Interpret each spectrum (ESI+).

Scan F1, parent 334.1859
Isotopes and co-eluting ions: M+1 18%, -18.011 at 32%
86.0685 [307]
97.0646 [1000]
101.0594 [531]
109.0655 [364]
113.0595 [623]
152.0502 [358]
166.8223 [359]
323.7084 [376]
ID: Composition C15H28NO7+; not identified further. A better scan would help confirm this. tR 477 s. Energy setting: 30.

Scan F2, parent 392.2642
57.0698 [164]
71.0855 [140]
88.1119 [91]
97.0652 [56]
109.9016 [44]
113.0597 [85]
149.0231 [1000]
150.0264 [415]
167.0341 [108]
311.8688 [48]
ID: Small ions: 113.0597 C6H9O2+, 88.1119 C5H14N+, 71.0855 C5H11+, 57.0698 C4H9+. The spectrum may be mixed. tR 477 s. Energy setting: 30.

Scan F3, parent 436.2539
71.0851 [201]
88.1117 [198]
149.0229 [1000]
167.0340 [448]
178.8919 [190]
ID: Small ions: 88.1117 C5H14N+, 71.0851 C5H11+. The spectrum may be mixed. tR 477 s. Energy setting: 30.

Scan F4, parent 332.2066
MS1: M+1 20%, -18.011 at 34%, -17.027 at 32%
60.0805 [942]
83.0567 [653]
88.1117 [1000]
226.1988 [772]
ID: Best ion formula, uncertain: C16H30NO6+. A better scan would help confirm this. tR 477 s. Energy setting: 30.

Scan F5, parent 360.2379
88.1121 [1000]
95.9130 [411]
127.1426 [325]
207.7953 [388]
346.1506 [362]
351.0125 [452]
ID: Best ion formula, uncertain: C18H34NO6+. A better scan would help confirm this. Some main peaks are unassigned, so the spectrum may be mixed. The spectrum may be mixed. tR 478 s. Energy setting: 30.

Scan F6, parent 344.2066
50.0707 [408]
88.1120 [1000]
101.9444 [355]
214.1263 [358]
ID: Best ion formula, uncertain: C17H30NO6+. This ion alone may not settle the call. Some main peaks are unassigned, so the spectrum may be mixed. The spectrum may be mixed. tR 478 s. Energy setting: 30.

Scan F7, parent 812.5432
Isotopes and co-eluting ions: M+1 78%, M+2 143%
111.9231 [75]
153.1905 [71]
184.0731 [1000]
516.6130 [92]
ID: C44H79NO10P+; most likely C44H78NO10P as [M+H]+. No structure assigned. Likely class: Glycerophospholipids. tR 478 s. Energy setting: 30.

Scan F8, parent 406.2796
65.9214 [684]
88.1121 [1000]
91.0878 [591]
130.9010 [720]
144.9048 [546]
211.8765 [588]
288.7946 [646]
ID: Best ion formula, uncertain: C20H40NO7+. This ion alone may not settle the call. Some main peaks are unassigned, so the spectrum may be mixed. The spectrum may be mixed. tR 478 s. Energy setting: 30.

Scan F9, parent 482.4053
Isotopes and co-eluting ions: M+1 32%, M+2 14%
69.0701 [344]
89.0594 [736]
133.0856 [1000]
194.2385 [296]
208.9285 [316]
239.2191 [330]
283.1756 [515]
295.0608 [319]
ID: C25H56NO7+; most likely C25H52O7 as [M+NH4]+. No structure assigned. Likely class: Organooxygen compounds. A better scan would help confirm this. tR 478 s. Energy setting: 30.
Ranked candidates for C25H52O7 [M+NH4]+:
CCCCCCCCCCCCCOCCOCCOCCOCCOCCOCCO 0.25
CCCCCCCCCCCC(C)OCCOCCOCCOCCOCCOCCO (in silico) 0.05
something else 0.70

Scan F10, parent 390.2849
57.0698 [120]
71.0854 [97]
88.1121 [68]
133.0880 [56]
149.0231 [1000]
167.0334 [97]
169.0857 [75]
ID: Best ion formula, uncertain: C20H40NO6+. This ion alone may not settle the call. The spectrum may be mixed. tR 478 s. Energy setting: 30.

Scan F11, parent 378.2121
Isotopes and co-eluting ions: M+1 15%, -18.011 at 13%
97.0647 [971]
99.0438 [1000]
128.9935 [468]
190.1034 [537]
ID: C17H32NO8+; most likely C17H28O8 as [M+NH4]+. No structure assigned. A better scan would help confirm this. tR 479 s. Energy setting: 30.
Ranked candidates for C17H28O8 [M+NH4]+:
C(OCC(COCC1CO1)(COCC1CO1)COCC1CO1)C1CO1 0.34
CCC(=O)OCC(COC(=O)CC)(COC(=O)CC)COC(=O)CC 0.05
something else 0.61

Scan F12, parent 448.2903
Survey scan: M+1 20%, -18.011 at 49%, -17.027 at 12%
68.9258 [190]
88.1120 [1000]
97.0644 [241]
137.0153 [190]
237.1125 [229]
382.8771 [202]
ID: Small ions: 97.0644 C6H9O+, 88.1120 C5H14N+. tR 479 s. Energy setting: 30.

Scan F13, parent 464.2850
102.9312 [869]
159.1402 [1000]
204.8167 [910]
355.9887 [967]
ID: Best ion formula, uncertain: C22H42NO9+. This ion alone may not settle the call. Some main peaks are unassigned, so the spectrum may be mixed. The spectrum may be mixed. tR 479 s. Energy setting: 30.

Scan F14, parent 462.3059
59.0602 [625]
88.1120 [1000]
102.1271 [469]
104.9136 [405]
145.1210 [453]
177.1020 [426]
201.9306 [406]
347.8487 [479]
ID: Best ion formula, uncertain: C23H44NO8+. This ion alone may not settle the call. Some main peaks are unassigned, so the spectrum may be mixed. The spectrum may be mixed. tR 479 s. Energy setting: 30.

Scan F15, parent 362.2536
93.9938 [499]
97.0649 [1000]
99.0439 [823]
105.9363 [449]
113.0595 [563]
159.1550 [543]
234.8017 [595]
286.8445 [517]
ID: Best ion formula, uncertain: C18H36NO6+. A better scan would help confirm this. The spectrum may be mixed. tR 480 s. Energy setting: 30.

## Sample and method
Organism: Caenorhabditis elegans
Acquired on: Thermo Orbitrap ID-X Tribrid
Material: whole worms (day 1 adults)
Time: day 1 adult
Method: positive mode lipidomics, C18
Genotype: osm-8(dr170) mutant
Medium: NGM plates with OP50, 51 mM NaCl
Run details: sample source: C.Elegans tissue
Project: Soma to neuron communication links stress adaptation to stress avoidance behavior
